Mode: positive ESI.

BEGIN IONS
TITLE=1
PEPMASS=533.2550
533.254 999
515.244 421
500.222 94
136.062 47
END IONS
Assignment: Likely formula C33H32N4O3 ([M+H]+, ion C33H33N4O3+). Likely class: Tetrapyrroles and derivatives. This scan alone may not settle the call. tR 1032 s.
Peaks: 500.222 C32H28N4O2+• | 515.244 C33H31N4O2+ | 533.254 precursor

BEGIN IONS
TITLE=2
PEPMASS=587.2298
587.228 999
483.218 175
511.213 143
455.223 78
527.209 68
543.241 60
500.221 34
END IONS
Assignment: Best ion formula, uncertain: C35H31N4O5+. This scan alone may not settle the call. tR 1032 s.
Possible structures for C35H30N4O5 [M+H]+ (probability): C=CC1=C(C)c2cc3[nH]c(c(C=CC(=O)O)c3C)c3c4nc(cc5[nH]c(cc1n2)c(C)c5C=C)C(C)=C4C(=O)C3C(=O)OC, p=0.27 | something else, p=0.73
Peaks: 500.221 C34H30NO3+ | 511.213 C33H27N4O2+ | 527.209 C33H27N4O3+ | 543.241 C34H31N4O3+ | 587.228 precursor

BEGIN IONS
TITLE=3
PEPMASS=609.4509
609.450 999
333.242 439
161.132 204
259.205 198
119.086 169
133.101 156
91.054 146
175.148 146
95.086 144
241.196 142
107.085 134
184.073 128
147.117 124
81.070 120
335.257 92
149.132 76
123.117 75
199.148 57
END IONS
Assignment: Best ion formula, uncertain: C39H61O5+. tR 1036 s.
Peaks: 81.070 C6H9+ | 91.054 C7H7+ | 95.086 C7H11+ | 107.085 C8H11+ | 119.086 C9H11+ | 123.117 C9H15+ | 133.101 C10H13+ | 147.117 C11H15+ | 149.132 C11H17+ | 161.132 C12H17+ | 175.148 C13H19+ | 199.148 C15H19+ | 241.196 C18H25+ | 259.205 C18H27O+ | 333.242 C21H33O3+ | 335.257 C21H35O3+ | 609.450 precursor

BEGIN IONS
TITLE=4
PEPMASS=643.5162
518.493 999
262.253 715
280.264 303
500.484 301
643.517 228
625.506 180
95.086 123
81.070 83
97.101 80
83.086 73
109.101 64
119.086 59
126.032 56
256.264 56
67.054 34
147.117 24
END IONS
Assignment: Likely formula C36H71N2O5P ([M+H]+, ion C36H72N2O5P+). tR 1063 s.
Possible structures for C36H71N2O5P [M+H]+ (probability): CCCCCCCCCC=CCCC=CC(O)C(COP(=O)(O)CCN)NC(=O)CCCCCCCCCCCCCCC, p=0.57 | something else, p=0.43
Peaks: 81.070 C6H9+ | 83.086 C6H11+ | 95.086 C7H11+ | 97.101 C7H13+ | 109.101 C8H13+ | 119.086 C9H11+ | 126.032 C2H9NO3P+ | 256.264 C16H34NO+ | 262.253 C18H32N+ | 280.264 C18H34NO+ | 500.484 C34H62NO+ | 518.493 C34H64NO2+ | 625.506 C36H70N2O4P+ | 643.517 precursor

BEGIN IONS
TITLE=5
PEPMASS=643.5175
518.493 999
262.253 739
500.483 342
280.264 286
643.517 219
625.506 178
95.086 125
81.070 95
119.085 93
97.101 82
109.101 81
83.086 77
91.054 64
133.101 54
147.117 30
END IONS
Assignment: Likely formula C36H71N2O5P ([M+H]+, ion C36H72N2O5P+). tR 1072 s.
Possible structures for C36H71N2O5P [M+H]+ (probability): CCCCCCCCCC=CCCC=CC(O)C(COP(=O)(O)CCN)NC(=O)CCCCCCCCCCCCCCC, p=0.57 | something else, p=0.43
Peaks: 81.070 C6H9+ | 83.086 C6H11+ | 91.054 C7H7+ | 95.086 C7H11+ | 97.101 C7H13+ | 109.101 C8H13+ | 119.085 C9H11+ | 133.101 C10H13+ | 262.253 C18H32N+ | 280.264 C18H34NO+ | 500.483 C34H62NO+ | 518.493 C34H64NO2+ | 625.506 C36H70N2O4P+ | 643.517 precursor

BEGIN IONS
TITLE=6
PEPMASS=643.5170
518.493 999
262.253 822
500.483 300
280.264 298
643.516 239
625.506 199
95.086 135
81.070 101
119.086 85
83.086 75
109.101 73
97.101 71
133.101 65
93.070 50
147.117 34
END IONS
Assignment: Likely formula C36H71N2O5P ([M+H]+, ion C36H72N2O5P+). tR 1074 s.
Possible structures for C36H71N2O5P [M+H]+ (probability): CCCCCCCCCC=CCCC=CC(O)C(COP(=O)(O)CCN)NC(=O)CCCCCCCCCCCCCCC, p=0.57 | something else, p=0.43
Peaks: 81.070 C6H9+ | 83.086 C6H11+ | 93.070 C7H9+ | 95.086 C7H11+ | 97.101 C7H13+ | 109.101 C8H13+ | 119.086 C9H11+ | 133.101 C10H13+ | 262.253 C18H32N+ | 280.264 C18H34NO+ | 500.483 C34H62NO+ | 518.493 C34H64NO2+ | 625.506 C36H70N2O4P+ | 643.516 precursor

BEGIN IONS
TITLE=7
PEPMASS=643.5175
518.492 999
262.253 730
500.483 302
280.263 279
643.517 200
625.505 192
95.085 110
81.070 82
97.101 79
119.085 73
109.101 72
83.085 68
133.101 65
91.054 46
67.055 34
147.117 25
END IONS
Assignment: Likely formula C36H71N2O5P ([M+H]+, ion C36H72N2O5P+). tR 1078 s.
Possible structures for C36H71N2O5P [M+H]+ (probability): CCCCCCCCCC=CCCC=CC(O)C(COP(=O)(O)CCN)NC(=O)CCCCCCCCCCCCCCC, p=0.57 | something else, p=0.43
Peaks: 81.070 C6H9+ | 83.085 C6H11+ | 91.054 C7H7+ | 95.085 C7H11+ | 97.101 C7H13+ | 109.101 C8H13+ | 119.085 C9H11+ | 133.101 C10H13+ | 262.253 C18H32N+ | 280.263 C18H34NO+ | 500.483 C34H62NO+ | 518.492 C34H64NO2+ | 625.505 C36H70N2O4P+ | 643.517 precursor

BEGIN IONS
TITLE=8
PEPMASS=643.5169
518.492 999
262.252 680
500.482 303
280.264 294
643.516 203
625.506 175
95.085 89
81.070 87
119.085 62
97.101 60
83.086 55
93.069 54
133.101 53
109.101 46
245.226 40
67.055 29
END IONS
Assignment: Likely formula C36H71N2O5P ([M+H]+, ion C36H72N2O5P+). tR 1079 s.
Possible structures for C36H71N2O5P [M+H]+ (probability): CCCCCCCCCC=CCCC=CC(O)C(COP(=O)(O)CCN)NC(=O)CCCCCCCCCCCCCCC, p=0.57 | something else, p=0.43
Peaks: 81.070 C6H9+ | 83.086 C6H11+ | 93.069 C7H9+ | 95.085 C7H11+ | 97.101 C7H13+ | 109.101 C8H13+ | 119.085 C9H11+ | 133.101 C10H13+ | 245.226 C18H29+ | 262.252 C18H32N+ | 280.264 C18H34NO+ | 500.482 C34H62NO+ | 518.492 C34H64NO2+ | 625.506 C36H70N2O4P+ | 643.516 precursor

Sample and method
Organism or sample type: Orbicella faveolata
MS platform: impact II
Preparation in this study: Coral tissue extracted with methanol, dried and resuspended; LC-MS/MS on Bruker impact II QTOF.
Material: coral tissue extract
Setting: ECA
Treatment: amoxicillin
Time: Fall
Health: healthy (SCTLD absent)
Title: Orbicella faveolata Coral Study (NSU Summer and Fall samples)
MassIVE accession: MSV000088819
